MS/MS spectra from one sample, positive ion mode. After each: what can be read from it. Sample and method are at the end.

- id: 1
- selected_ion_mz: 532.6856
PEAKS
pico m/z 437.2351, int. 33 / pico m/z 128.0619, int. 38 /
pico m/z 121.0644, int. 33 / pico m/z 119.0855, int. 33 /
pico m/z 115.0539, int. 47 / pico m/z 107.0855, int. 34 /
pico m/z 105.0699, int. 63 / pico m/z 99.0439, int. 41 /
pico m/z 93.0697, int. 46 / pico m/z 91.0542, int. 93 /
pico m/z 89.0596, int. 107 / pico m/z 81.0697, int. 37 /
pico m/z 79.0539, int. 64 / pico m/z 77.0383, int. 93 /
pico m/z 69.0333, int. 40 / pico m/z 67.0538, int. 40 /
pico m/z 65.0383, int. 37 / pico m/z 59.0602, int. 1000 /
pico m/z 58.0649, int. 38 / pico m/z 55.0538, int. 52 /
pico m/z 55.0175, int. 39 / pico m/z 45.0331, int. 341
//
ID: Fragments with one fitting formula: 105.0699 C8H9+, 91.0542 C7H7+, 89.0596 C4H9O2+, 79.0539 C6H7+, 77.0383 C6H5+, 59.0602 C2H7N2+, 55.0538 C4H7+, 45.0331 C2H5O+. RT 6.4 min.

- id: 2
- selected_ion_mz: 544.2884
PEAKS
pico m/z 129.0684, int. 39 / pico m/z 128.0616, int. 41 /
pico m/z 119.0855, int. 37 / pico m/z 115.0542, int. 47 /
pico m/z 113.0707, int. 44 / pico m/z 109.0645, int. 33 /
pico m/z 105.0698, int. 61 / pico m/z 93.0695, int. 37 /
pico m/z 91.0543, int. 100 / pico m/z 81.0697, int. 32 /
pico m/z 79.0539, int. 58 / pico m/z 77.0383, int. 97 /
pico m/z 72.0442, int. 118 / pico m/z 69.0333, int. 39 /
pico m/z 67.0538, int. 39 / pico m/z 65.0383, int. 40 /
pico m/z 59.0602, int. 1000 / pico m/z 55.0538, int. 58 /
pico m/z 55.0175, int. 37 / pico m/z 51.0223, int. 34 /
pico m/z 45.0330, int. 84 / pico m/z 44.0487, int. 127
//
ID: Fragments with one fitting formula: 105.0698 C8H9+, 91.0543 C7H7+, 79.0539 C6H7+, 77.0383 C6H5+, 72.0442 C3H6NO+, 59.0602 C2H7N2+, 55.0538 C4H7+. RT 6.5 min.

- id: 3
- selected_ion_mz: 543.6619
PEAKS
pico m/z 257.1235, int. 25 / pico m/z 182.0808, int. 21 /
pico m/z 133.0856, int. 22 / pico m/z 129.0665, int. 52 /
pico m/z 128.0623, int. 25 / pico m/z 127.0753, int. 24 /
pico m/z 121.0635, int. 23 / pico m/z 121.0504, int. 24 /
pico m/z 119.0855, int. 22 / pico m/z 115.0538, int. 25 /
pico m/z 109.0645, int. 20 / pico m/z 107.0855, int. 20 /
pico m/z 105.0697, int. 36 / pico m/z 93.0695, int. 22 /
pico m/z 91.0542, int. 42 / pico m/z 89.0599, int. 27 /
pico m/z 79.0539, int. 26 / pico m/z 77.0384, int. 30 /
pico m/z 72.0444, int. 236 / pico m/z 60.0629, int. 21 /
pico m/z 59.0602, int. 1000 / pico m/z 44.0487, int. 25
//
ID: Fragments with one fitting formula: 72.0444 C3H6NO+, 59.0602 C2H7N2+. RT 6.6 min.

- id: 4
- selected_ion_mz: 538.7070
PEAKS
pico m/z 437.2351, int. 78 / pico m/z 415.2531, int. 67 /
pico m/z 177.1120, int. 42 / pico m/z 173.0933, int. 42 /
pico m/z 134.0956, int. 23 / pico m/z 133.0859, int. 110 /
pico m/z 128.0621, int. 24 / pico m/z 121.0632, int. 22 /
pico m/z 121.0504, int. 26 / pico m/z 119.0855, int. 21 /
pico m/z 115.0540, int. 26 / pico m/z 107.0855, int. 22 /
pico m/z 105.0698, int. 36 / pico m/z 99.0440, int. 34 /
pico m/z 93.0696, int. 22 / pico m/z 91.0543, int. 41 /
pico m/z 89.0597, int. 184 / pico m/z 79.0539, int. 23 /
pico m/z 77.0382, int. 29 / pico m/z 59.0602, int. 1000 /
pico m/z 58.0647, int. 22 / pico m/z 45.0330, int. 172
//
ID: Fragments with one fitting formula: 89.0597 C4H9O2+, 59.0602 C2H7N2+. Commonly read as 89.0597 (polyethylene glycol unit), though other structures fit. RT 6.4 min.

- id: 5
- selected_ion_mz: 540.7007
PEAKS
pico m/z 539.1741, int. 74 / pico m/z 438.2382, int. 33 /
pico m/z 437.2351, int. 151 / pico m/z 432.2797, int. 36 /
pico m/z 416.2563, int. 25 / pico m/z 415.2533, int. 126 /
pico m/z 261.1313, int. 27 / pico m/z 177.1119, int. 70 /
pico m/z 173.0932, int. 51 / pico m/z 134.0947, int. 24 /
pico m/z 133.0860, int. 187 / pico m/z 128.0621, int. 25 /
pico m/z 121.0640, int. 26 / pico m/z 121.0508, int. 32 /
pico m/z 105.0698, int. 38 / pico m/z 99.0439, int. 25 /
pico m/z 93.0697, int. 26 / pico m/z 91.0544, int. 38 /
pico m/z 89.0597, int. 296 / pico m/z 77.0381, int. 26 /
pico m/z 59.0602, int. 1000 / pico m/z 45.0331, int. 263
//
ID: Fragments with one fitting formula: 89.0597 C4H9O2+, 59.0602 C2H7N2+, 45.0331 C2H5O+. Commonly read as 89.0597 (polyethylene glycol unit), though other structures fit. RT 6.4 min.

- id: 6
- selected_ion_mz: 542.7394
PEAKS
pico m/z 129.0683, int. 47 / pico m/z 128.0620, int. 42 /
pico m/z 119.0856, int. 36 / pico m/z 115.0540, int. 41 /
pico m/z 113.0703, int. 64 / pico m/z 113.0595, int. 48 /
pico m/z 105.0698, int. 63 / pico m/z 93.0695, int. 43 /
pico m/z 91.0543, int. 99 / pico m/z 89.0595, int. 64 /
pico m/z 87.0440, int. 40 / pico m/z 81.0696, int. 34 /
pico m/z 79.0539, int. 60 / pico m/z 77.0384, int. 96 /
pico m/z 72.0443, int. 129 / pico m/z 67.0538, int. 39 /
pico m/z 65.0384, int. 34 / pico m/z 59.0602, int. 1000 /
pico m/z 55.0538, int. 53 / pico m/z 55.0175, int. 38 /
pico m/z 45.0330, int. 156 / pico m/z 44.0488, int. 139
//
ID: Fragments with one fitting formula: 105.0698 C8H9+, 91.0543 C7H7+, 89.0595 C4H9O2+, 79.0539 C6H7+, 77.0384 C6H5+, 72.0443 C3H6NO+, 59.0602 C2H7N2+, 55.0538 C4H7+. RT 6.5 min.

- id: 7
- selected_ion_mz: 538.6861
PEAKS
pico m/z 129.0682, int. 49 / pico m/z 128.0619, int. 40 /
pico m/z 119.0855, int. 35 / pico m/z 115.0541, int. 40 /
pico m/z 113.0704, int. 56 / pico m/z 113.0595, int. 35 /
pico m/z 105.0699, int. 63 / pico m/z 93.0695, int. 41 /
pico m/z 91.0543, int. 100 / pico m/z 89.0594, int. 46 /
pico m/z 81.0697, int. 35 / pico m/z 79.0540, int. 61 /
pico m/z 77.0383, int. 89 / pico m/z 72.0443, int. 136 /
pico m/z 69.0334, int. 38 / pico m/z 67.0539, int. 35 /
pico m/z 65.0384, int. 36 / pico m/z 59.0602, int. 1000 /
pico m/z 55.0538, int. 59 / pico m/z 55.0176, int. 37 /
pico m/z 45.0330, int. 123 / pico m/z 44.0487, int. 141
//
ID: Fragments with one fitting formula: 105.0699 C8H9+, 91.0543 C7H7+, 79.0540 C6H7+, 77.0383 C6H5+, 72.0443 C3H6NO+, 59.0602 C2H7N2+, 55.0538 C4H7+. RT 6.5 min.

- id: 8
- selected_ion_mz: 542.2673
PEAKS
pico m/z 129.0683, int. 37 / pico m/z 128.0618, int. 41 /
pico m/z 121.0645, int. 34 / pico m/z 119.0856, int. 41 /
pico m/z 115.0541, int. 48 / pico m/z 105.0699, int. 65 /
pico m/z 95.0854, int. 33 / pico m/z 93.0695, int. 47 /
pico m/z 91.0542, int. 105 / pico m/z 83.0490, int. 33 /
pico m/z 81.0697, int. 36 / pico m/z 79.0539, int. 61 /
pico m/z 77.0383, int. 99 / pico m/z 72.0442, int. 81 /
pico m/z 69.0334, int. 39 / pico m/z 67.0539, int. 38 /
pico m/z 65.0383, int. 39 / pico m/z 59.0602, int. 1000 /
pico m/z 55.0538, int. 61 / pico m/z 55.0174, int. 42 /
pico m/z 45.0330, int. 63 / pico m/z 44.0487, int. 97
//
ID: Fragments with one fitting formula: 105.0699 C8H9+, 91.0542 C7H7+, 79.0539 C6H7+, 77.0383 C6H5+, 72.0442 C3H6NO+, 59.0602 C2H7N2+, 55.0538 C4H7+. Formula candidates: C29H40N3O5S+ (82% of fragment height). RT 6.6 min.

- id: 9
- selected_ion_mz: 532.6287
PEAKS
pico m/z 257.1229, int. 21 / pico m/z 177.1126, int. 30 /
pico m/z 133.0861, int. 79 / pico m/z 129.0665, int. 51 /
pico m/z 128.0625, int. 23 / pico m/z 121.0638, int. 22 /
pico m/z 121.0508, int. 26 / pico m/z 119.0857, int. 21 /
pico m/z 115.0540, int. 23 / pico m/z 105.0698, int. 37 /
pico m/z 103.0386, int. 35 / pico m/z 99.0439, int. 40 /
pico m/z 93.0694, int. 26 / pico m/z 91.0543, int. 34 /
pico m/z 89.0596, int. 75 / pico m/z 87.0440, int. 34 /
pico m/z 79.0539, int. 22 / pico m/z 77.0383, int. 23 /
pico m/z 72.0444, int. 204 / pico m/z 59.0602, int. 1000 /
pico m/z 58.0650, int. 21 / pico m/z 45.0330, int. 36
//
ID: Fragments with one fitting formula: 89.0596 C4H9O2+, 72.0444 C3H6NO+, 59.0602 C2H7N2+. RT 6.5 min.

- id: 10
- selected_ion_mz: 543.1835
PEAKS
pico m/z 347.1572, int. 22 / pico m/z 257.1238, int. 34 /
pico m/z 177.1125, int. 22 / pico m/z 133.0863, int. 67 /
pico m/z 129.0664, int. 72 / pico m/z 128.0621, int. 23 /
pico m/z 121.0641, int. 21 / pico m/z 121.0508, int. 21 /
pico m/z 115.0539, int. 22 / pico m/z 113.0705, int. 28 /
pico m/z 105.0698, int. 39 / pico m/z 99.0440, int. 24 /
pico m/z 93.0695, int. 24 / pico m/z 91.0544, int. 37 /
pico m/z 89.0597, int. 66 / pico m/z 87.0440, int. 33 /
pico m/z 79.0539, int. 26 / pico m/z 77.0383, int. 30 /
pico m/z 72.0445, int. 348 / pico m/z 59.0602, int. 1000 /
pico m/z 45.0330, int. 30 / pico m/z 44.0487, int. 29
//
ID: Fragments with one fitting formula: 129.0664 C5H9N2O2+, 89.0597 C4H9O2+, 72.0445 C3H6NO+, 59.0602 C2H7N2+. RT 6.5 min.

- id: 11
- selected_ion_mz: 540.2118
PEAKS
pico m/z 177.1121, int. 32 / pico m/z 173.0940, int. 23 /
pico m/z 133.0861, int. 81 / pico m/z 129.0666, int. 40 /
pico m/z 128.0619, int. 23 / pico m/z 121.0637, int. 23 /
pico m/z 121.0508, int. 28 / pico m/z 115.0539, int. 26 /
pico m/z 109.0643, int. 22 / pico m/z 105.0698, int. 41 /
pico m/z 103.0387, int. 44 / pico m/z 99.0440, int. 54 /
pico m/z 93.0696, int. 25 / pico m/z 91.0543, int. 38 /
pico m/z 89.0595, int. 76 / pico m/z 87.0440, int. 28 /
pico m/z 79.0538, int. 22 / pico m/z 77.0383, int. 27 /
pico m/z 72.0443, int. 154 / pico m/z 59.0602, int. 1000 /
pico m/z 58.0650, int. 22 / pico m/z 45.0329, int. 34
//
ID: Fragments with one fitting formula: 99.0440 C5H7O2+, 89.0595 C4H9O2+, 72.0443 C3H6NO+, 59.0602 C2H7N2+. RT 6.5 min.

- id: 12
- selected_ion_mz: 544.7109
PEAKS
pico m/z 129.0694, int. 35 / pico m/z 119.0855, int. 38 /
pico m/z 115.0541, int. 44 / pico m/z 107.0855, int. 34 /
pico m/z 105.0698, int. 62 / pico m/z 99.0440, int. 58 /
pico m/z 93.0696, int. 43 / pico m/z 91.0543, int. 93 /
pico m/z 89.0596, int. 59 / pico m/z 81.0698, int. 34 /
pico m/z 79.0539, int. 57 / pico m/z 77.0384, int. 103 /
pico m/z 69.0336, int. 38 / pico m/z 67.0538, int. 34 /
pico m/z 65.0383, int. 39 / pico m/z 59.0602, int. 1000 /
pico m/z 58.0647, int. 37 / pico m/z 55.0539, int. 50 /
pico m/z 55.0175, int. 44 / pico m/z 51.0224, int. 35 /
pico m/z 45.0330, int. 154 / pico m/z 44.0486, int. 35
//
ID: Fragments with one fitting formula: 105.0698 C8H9+, 99.0440 C5H7O2+, 91.0543 C7H7+, 89.0596 C4H9O2+, 79.0539 C6H7+, 77.0384 C6H5+, 59.0602 C2H7N2+. RT 6.4 min.

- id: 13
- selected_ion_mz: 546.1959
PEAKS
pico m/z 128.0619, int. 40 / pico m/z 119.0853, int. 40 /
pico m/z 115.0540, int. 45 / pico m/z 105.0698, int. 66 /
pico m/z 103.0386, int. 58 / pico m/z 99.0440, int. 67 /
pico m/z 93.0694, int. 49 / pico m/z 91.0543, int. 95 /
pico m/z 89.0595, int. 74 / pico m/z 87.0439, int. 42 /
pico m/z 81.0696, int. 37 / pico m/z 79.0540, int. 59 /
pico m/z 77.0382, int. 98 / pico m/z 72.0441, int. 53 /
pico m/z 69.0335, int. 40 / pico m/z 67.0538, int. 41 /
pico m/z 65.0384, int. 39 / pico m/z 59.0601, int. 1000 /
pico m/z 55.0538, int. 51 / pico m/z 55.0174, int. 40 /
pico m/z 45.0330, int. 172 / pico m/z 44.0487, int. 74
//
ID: Fragments with one fitting formula: 105.0698 C8H9+, 103.0386 C4H7O3+, 99.0440 C5H7O2+, 91.0543 C7H7+, 89.0595 C4H9O2+, 79.0540 C6H7+, 77.0382 C6H5+, 72.0441 C3H6NO+, 59.0601 C2H7N2+, 55.0538 C4H7+. RT 6.5 min.

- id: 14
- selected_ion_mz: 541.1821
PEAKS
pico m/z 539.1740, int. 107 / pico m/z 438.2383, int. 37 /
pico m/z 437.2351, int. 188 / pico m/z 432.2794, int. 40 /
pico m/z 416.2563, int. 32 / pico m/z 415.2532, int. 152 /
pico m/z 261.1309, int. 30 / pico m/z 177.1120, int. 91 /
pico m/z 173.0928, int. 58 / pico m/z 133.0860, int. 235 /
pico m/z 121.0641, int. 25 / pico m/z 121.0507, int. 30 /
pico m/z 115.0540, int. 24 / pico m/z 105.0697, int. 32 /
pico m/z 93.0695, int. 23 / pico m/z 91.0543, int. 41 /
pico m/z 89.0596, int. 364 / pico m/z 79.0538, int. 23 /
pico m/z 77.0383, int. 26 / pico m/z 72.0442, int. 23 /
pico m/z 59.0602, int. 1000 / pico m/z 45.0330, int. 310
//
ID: Fragments with one fitting formula: 89.0596 C4H9O2+, 59.0602 C2H7N2+. Commonly read as 89.0596 (polyethylene glycol unit), though other structures fit. RT 6.4 min.

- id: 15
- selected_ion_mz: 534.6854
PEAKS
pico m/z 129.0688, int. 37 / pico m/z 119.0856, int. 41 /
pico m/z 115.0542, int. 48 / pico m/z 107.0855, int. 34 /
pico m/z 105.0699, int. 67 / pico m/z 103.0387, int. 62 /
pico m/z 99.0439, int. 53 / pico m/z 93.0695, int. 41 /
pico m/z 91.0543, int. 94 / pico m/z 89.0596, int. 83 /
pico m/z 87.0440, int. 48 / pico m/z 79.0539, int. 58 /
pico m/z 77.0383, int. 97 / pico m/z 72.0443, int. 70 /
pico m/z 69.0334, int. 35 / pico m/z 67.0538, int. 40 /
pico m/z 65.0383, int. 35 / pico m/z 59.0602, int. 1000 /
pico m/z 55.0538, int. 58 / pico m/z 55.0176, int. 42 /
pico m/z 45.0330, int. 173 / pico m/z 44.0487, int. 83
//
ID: Fragments with one fitting formula: 105.0699 C8H9+, 103.0387 C4H7O3+, 99.0439 C5H7O2+, 91.0543 C7H7+, 89.0596 C4H9O2+, 79.0539 C6H7+, 77.0383 C6H5+, 72.0443 C3H6NO+, 59.0602 C2H7N2+, 55.0538 C4H7+. RT 6.5 min.

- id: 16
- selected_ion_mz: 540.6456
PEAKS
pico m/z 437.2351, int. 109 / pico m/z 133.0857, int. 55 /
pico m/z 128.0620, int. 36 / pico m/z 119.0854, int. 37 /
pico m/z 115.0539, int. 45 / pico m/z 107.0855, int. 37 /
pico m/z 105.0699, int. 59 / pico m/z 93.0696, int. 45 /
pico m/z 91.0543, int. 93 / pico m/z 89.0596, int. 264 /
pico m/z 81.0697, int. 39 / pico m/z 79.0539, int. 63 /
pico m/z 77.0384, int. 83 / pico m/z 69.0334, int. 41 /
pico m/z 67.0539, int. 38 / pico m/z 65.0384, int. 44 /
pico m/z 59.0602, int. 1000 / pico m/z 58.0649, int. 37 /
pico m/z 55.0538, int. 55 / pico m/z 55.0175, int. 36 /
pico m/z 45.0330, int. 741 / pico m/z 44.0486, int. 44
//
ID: Fragments with one fitting formula: 105.0699 C8H9+, 91.0543 C7H7+, 89.0596 C4H9O2+, 79.0539 C6H7+, 77.0384 C6H5+, 59.0602 C2H7N2+, 55.0538 C4H7+. Commonly read as 89.0596 (polyethylene glycol unit), though other structures fit. RT 6.4 min.

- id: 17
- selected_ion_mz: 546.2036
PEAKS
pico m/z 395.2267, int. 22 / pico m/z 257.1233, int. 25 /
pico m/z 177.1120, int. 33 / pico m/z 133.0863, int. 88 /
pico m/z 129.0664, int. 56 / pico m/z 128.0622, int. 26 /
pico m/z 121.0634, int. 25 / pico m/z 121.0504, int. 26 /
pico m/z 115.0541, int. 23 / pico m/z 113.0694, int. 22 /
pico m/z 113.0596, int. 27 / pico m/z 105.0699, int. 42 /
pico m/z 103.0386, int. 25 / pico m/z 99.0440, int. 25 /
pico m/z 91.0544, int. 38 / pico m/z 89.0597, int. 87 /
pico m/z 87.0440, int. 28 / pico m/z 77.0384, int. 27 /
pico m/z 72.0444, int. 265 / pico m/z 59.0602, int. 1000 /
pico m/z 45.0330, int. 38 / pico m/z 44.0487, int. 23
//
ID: Fragments with one fitting formula: 129.0664 C5H9N2O2+, 89.0597 C4H9O2+, 72.0444 C3H6NO+, 59.0602 C2H7N2+. Formula candidates: C21H32N5O12+ (90% of fragment height). RT 6.5 min.

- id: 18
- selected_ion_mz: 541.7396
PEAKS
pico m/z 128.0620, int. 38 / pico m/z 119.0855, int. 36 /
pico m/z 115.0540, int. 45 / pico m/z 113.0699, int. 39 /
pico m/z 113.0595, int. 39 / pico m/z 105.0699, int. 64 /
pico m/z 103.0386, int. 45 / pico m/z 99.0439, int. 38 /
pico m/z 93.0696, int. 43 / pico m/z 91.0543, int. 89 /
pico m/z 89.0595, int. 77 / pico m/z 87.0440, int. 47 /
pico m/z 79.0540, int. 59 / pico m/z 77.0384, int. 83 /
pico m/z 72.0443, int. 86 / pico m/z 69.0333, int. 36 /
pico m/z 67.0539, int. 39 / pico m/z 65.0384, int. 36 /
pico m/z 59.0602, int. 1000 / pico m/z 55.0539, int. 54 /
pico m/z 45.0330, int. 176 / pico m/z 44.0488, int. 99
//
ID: Fragments with one fitting formula: 105.0699 C8H9+, 91.0543 C7H7+, 89.0595 C4H9O2+, 79.0540 C6H7+, 77.0384 C6H5+, 72.0443 C3H6NO+, 59.0602 C2H7N2+, 55.0539 C4H7+. RT 6.5 min.

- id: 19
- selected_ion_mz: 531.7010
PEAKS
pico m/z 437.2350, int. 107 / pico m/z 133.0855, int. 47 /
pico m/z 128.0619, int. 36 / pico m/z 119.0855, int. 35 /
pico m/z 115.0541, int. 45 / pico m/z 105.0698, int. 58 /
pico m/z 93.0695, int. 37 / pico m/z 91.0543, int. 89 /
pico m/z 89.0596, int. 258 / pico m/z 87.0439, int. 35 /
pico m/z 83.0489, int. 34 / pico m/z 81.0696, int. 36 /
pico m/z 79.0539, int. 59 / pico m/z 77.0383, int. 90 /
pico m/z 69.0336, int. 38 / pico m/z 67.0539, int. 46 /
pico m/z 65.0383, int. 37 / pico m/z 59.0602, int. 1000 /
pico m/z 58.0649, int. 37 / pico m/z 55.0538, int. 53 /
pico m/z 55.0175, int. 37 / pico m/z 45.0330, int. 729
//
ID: Fragments with one fitting formula: 105.0698 C8H9+, 91.0543 C7H7+, 89.0596 C4H9O2+, 79.0539 C6H7+, 77.0383 C6H5+, 59.0602 C2H7N2+, 55.0538 C4H7+. Commonly read as 89.0596 (polyethylene glycol unit), though other structures fit. RT 6.4 min.

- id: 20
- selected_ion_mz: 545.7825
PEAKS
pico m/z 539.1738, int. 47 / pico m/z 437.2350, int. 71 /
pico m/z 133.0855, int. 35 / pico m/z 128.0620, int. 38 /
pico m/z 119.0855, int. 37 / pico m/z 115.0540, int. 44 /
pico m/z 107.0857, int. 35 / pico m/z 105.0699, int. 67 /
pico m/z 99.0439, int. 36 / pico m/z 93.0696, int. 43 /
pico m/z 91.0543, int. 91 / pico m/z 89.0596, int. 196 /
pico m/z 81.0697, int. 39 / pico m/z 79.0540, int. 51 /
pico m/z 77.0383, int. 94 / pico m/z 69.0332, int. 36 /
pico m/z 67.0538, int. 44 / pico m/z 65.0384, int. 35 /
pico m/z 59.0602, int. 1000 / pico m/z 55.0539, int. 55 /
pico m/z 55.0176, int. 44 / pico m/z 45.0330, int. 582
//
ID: Fragments with one fitting formula: 105.0699 C8H9+, 91.0543 C7H7+, 89.0596 C4H9O2+, 79.0540 C6H7+, 77.0383 C6H5+, 59.0602 C2H7N2+, 55.0539 C4H7+. Commonly read as 89.0596 (polyethylene glycol unit), though other structures fit. RT 6.4 min.

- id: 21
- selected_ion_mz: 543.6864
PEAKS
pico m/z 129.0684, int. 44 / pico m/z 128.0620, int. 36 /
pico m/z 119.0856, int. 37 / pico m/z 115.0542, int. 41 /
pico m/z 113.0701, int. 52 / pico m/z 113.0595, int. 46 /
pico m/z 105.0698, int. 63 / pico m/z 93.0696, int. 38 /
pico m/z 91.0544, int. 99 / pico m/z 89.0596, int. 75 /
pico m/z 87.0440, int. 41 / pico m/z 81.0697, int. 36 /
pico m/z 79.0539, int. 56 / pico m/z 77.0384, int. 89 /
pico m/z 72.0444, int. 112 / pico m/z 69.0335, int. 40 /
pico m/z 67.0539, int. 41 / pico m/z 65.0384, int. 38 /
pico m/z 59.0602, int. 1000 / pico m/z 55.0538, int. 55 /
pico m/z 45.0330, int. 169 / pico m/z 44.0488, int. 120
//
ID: Fragments with one fitting formula: 105.0698 C8H9+, 91.0544 C7H7+, 89.0596 C4H9O2+, 79.0539 C6H7+, 77.0384 C6H5+, 72.0444 C3H6NO+, 59.0602 C2H7N2+, 55.0538 C4H7+. RT 6.5 min.

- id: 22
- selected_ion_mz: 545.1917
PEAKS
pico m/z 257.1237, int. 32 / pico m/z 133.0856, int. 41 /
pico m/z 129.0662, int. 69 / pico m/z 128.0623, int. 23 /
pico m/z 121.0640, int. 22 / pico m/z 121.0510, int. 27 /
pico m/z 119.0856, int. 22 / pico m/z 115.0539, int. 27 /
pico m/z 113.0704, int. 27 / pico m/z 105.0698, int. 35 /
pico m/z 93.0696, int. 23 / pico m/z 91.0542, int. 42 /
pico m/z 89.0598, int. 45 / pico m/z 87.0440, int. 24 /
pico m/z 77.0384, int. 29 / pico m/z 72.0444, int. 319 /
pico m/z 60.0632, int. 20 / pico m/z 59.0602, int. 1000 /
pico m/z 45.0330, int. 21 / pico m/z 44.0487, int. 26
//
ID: Fragments with one fitting formula: 129.0662 C5H9N2O2+, 72.0444 C3H6NO+, 59.0602 C2H7N2+. Formula candidates: C30H29N2O8+ (80% of fragment height). RT 6.5 min.

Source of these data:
Source given for the study: Water
This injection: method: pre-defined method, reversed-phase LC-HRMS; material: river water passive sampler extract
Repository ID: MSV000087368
